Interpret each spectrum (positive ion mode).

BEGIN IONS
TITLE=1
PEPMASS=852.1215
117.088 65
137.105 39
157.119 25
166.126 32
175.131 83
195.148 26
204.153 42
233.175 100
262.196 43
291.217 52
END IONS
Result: No annotation. tR 405 s.

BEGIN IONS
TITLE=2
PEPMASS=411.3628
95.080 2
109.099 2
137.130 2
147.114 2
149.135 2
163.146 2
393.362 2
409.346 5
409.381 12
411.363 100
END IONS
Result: Tentative composition C29H47O+. A better scan would help confirm this. tR 395 s.

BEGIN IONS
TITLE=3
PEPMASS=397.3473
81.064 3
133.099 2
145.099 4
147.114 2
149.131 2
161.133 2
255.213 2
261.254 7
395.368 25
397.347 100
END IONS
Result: Tentative composition C28H45O+. tR 408 s.

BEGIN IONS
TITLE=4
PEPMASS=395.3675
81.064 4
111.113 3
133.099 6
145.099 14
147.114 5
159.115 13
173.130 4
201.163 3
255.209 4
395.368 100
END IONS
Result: Tentative composition C29H47+. Estimated probability 0.81. tR 393 s.
Peak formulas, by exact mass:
- 395.368 precursor
- 255.209 C19H27+
- 201.163 C15H21+
- 173.130 C13H17+
- 159.115 C12H15+
- 147.114 C11H15+

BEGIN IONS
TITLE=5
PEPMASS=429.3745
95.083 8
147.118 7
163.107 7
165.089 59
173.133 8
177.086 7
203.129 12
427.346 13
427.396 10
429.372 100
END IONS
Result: Ion formula C29H49O2+; adduct and structure open. A better scan would help confirm this. tR 392 s.

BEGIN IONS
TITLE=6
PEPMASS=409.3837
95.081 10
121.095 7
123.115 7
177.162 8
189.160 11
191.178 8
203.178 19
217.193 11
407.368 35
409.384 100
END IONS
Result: Ion formula C30H49+; adduct and structure open. A better scan would help confirm this. tR 395 s.

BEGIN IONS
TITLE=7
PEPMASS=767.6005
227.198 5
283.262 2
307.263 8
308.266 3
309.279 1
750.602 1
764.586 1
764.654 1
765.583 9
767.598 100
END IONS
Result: Unassigned. tR 397 s.

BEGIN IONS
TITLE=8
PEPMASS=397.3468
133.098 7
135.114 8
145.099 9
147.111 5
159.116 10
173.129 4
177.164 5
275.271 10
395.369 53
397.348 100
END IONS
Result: Tentative composition C28H45O+. tR 400 s.

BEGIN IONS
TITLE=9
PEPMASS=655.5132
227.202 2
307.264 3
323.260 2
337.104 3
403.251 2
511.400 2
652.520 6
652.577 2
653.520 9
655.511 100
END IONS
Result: Not annotated. tR 399 s.

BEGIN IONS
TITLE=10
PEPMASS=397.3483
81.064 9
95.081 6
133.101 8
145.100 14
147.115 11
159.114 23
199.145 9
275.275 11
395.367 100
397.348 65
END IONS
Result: Tentative composition C28H45O+. A better scan would help confirm this. tR 401 s.

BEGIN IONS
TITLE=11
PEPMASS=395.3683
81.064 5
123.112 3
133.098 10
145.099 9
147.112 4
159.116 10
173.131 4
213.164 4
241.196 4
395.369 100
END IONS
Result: Tentative composition C29H47+. Class: Steroids and steroid derivatives. Estimated probability 0.88. tR 401 s.
Structure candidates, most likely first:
- Ikshusterol, CCC(CCC(C)C1CCC2C3C(O)C=C4CC(O)CCC4(C)C3CCC12C)C(C)C as [M+H-2H2O]+: 0.19
- Stigmast-4-ene-3,6-diol, CCC(CCC(C)C1CCC2C3CC(O)C4=CC(O)CCC4(C)C3CCC12C)C(C)C as [M+H-2H2O]+: 0.04
- CCC(CCC(C)C1CCC2C3C=CC4=CC=CCC4(C)C3CCC12C)C(C)C as [M+H]+: 0.04
- none of these: 0.73
Peak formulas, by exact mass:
- 395.369 precursor
- 241.196 C18H25+
- 213.164 C16H21+
- 173.131 C13H17+
- 159.116 C12H15+
- 145.099 C11H13+

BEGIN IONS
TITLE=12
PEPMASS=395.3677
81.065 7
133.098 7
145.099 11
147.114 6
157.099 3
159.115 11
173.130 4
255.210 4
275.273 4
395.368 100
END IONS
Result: Tentative composition C29H47+. Estimated probability 0.88. tR 403 s.
Structure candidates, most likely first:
- Ikshusterol, CCC(CCC(C)C1CCC2C3C(O)C=C4CC(O)CCC4(C)C3CCC12C)C(C)C as [M+H-2H2O]+: 0.19
- Stigmast-4-ene-3,6-diol, CCC(CCC(C)C1CCC2C3CC(O)C4=CC(O)CCC4(C)C3CCC12C)C(C)C as [M+H-2H2O]+: 0.04
- CCC(CCC(C)C1CCC2C3C=CC4=CC=CCC4(C)C3CCC12C)C(C)C as [M+H]+: 0.04
- none of these: 0.73
Peak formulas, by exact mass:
- 395.368 precursor
- 275.273 C20H35+
- 255.210 C19H27+
- 173.130 C13H17+
- 159.115 C12H15+
- 157.099 C12H13+
- 147.114 C11H15+
- 145.099 C11H13+

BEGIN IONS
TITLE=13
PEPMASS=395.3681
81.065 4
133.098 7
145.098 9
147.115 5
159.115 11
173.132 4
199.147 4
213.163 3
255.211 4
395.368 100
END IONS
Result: Tentative composition C29H47+. Class: Steroids and steroid derivatives. Estimated probability 0.88. tR 402 s.
Structure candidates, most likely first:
- Ikshusterol, CCC(CCC(C)C1CCC2C3C(O)C=C4CC(O)CCC4(C)C3CCC12C)C(C)C as [M+H-2H2O]+: 0.19
- Stigmast-4-ene-3,6-diol, CCC(CCC(C)C1CCC2C3CC(O)C4=CC(O)CCC4(C)C3CCC12C)C(C)C as [M+H-2H2O]+: 0.04
- CCC(CCC(C)C1CCC2C3C=CC4=CC=CCC4(C)C3CCC12C)C(C)C as [M+H]+: 0.04
- none of these: 0.73
Peak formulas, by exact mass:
- 395.368 precursor
- 255.211 C19H27+
- 213.163 C16H21+
- 199.147 C15H19+
- 173.132 C13H17+
- 159.115 C12H15+
- 147.115 C11H15+

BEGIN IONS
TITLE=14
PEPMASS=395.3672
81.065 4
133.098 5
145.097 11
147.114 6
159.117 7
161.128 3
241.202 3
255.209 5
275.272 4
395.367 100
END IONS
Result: Tentative composition C29H47+. tR 394 s.

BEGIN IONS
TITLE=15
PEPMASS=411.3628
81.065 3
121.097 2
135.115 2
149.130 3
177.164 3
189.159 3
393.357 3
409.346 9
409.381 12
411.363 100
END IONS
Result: Tentative composition C29H47O+. A better scan would help confirm this. tR 396 s.

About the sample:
Organism: Homo sapiens
MS platform: maXis
This injection: material: skin; clinical group: healthy
Data set: DrugMetabolism
MassIVE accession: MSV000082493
